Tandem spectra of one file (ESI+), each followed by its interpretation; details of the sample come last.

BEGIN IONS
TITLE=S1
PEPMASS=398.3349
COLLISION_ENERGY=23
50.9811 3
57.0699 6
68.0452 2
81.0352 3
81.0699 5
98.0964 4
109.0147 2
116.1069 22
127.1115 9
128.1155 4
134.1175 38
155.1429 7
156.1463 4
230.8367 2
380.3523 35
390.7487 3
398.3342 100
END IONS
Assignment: The ion is C24H45O4+. The selected precursor is its M+1 isotope peak. The spectrum may be mixed. Observed at 14.1 min.

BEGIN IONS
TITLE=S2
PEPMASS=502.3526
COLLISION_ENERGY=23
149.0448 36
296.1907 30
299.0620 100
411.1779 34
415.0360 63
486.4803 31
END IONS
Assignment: Reads as siloxane background ion. A better scan would help confirm this. Confidence 0.93. Observed at 14.1 min.

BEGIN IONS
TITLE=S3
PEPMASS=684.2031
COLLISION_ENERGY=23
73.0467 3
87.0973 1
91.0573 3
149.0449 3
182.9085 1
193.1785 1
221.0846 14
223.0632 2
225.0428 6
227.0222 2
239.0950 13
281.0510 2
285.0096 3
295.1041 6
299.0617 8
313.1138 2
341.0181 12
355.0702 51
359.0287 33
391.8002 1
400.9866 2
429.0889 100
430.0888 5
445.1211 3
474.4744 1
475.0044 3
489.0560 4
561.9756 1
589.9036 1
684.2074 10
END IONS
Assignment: Reads as siloxane background ion. Confidence 0.95. Observed at 14.2 min.

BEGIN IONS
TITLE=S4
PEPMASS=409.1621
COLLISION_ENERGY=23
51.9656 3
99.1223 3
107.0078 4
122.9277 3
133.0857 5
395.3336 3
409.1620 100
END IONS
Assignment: Best ion formula, uncertain: C22H26NaO6+. This ion alone may not settle the call. Observed at 14.1 min.

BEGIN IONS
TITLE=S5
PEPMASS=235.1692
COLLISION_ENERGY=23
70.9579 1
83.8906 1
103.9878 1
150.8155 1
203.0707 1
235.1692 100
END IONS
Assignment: Best ion formula, uncertain: C15H23O2+. A better scan would help confirm this. Observed at 14.1 min.

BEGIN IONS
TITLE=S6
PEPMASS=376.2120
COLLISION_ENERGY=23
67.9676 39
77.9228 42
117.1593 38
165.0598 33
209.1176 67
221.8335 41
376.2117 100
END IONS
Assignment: Best ion formula, uncertain: C21H30NO5+. A better scan would help confirm this. Observed at 14.0 min.

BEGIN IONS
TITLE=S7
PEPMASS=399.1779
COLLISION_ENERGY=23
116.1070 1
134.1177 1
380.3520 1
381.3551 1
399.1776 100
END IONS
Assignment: Best ion formula, uncertain: C21H28NaO6+. This ion alone may not settle the call. Observed at 14.2 min.

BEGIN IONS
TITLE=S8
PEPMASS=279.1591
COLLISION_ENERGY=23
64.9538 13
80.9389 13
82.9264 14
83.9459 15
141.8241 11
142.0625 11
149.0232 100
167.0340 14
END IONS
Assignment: C16H23O4+; most likely C16H22O4 as [M+H]+. No structure assigned. Confidence 0.89. Observed at 14.1 min.
Possible structures for C16H22O4 [M+H]+ (probability): Dibutyl phthalate, CCCCOC(=O)c1ccccc1C(=O)OCCCC 18% | Diisobutyl phthalate, CC(C)COC(=O)c1ccccc1C(=O)OCC(C)C 5% | other 77%

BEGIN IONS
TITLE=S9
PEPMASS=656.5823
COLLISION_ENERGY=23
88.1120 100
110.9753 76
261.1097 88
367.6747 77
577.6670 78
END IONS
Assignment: Best ion formula, uncertain: C39H78NO6+. A better scan would help confirm this. Much of the strong signal is not assigned to this ion. Observed at 14.2 min.

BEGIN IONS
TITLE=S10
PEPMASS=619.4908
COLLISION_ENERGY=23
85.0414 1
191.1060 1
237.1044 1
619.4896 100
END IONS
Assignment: The ion is C36H68NaO6+. This ion alone may not settle the call. Observed at 14.1 min.

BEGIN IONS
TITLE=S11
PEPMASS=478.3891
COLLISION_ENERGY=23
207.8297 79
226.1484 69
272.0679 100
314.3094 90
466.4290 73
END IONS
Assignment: Best ion formula, uncertain: C29H52NO4+. Much of the strong signal is not assigned to this ion. Observed at 14.2 min.

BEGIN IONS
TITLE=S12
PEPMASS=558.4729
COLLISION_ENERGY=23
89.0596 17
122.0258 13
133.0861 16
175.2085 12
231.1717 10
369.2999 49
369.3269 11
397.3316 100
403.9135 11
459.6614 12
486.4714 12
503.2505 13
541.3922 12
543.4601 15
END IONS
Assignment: C32H64NO6+; most likely C32H60O6 as [M+NH4]+. No structure assigned. A better scan would help confirm this. Confidence 0.93. Observed at 14.2 min.

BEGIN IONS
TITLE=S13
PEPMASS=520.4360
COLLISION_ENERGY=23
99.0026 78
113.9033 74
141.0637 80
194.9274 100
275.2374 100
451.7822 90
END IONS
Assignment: Best ion formula, uncertain: C32H58NO4+. Much of the strong signal is not assigned to this ion. The spectrum may be mixed. Observed at 14.2 min.

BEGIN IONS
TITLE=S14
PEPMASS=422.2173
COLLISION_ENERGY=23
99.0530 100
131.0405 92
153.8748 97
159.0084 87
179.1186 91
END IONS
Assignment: Best ion formula, uncertain: C22H32NO7+. A better scan would help confirm this. Much of the strong signal is not assigned to this ion. Observed at 14.1 min.

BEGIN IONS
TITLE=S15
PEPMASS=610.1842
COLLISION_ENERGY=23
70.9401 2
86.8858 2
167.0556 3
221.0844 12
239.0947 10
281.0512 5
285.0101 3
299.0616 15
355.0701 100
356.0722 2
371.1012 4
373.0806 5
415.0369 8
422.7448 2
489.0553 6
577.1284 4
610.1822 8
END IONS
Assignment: Reads as siloxane background ion. Confidence 0.95. Observed at 14.0 min.

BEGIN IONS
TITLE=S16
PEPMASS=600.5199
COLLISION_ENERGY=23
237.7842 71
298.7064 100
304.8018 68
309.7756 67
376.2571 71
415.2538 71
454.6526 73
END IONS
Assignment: Reads as inorganic or metal-containing ion. Confidence 0.65. Observed at 14.0 min.

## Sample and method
Sample origin: Homo sapiens
Acquired on: Thermo Orbitrap Exploris 240
Preparation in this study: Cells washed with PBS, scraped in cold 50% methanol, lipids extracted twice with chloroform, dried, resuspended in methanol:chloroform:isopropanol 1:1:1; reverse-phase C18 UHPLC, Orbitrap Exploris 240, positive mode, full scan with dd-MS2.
Treatment: mock infection
Material: cultured fibroblast cells
Strain: HFF-hTERT fibroblasts
Time: 72 hours post infection
Dataset: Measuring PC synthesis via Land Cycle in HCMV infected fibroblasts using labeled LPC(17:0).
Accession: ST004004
